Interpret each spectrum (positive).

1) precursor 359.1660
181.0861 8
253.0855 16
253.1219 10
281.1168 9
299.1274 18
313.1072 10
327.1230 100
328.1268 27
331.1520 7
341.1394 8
Reads as metal adduct ion. (p = 0.54). tR 3.9 min.

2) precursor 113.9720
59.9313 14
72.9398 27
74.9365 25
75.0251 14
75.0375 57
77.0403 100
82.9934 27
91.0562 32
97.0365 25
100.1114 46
Reads as inorganic or metal-containing ion. A better scan would help confirm this. (p = 0.78). tR 4.2 min.

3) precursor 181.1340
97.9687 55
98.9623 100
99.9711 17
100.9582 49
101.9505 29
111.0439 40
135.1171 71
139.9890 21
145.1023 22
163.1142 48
Tentative composition C10H17N2O+. This ion alone may not settle the call. tR 5.3 min.

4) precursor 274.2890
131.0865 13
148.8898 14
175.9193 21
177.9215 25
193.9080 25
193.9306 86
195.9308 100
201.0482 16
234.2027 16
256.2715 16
Reads as inorganic or metal-containing ion. (p = 0.80). tR 5.4 min.

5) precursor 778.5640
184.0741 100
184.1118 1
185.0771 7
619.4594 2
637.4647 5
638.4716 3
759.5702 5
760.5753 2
Ion C41H81NO10P+, likely [M+H]+ of C41H80NO10P; structure open. Class: Glycerophospholipids. A better scan would help confirm this. (p = 0.77). tR 9.3 min.

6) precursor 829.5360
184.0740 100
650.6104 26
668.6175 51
Reads as siloxane background ion. A better scan would help confirm this. (p = 0.93). tR 9.7 min.

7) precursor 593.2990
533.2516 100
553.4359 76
Reads as siloxane background ion. A better scan would help confirm this. (p = 0.93). tR 9.9 min.

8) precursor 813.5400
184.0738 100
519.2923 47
Reads as siloxane background ion. A better scan would help confirm this. (p = 0.93). tR 10.1 min.

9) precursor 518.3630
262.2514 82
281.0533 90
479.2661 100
Reads as siloxane background ion. A better scan would help confirm this. (p = 0.93). tR 10.5 min.

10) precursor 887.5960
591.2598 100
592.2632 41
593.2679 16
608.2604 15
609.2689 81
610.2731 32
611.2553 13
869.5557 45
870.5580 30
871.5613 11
Reads as siloxane background ion. A better scan would help confirm this. (p = 0.93). tR 11.4 min.

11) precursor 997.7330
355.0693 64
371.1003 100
Reads as siloxane background ion. A better scan would help confirm this. (p = 0.93). tR 11.4 min.

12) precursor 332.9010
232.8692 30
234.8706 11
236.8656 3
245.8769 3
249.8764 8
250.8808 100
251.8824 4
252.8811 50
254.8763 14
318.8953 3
Reads as inorganic or metal-containing ion. (p = 0.80). tR 11.7 min.

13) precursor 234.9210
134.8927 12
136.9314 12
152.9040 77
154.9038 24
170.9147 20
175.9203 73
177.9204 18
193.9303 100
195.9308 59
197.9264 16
Reads as inorganic or metal-containing ion. (p = 0.80). tR 11.7 min.

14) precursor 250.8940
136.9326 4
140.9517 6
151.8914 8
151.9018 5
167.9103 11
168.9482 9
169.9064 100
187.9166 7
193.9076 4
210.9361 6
Reads as inorganic or metal-containing ion. (p = 0.80). tR 11.7 min.

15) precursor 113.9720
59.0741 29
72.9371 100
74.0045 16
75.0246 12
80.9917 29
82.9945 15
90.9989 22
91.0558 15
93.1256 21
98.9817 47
Reads as inorganic or metal-containing ion. A better scan would help confirm this. (p = 0.78). tR 12.0 min.

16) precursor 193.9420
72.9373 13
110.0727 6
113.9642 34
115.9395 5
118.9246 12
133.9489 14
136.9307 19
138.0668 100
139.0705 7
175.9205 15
Reads as inorganic or metal-containing ion. (p = 0.80). tR 12.0 min.

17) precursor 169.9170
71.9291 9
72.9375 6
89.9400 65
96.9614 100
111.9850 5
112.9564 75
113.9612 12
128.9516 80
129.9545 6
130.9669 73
Reads as inorganic or metal-containing ion. (p = 0.80). tR 12.1 min.

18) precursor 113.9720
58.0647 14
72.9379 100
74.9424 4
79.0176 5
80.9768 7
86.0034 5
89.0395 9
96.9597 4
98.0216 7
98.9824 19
Reads as inorganic or metal-containing ion. (p = 0.80). tR 12.5 min.

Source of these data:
Organism: Camellia sinensis
Material: green tea
Title: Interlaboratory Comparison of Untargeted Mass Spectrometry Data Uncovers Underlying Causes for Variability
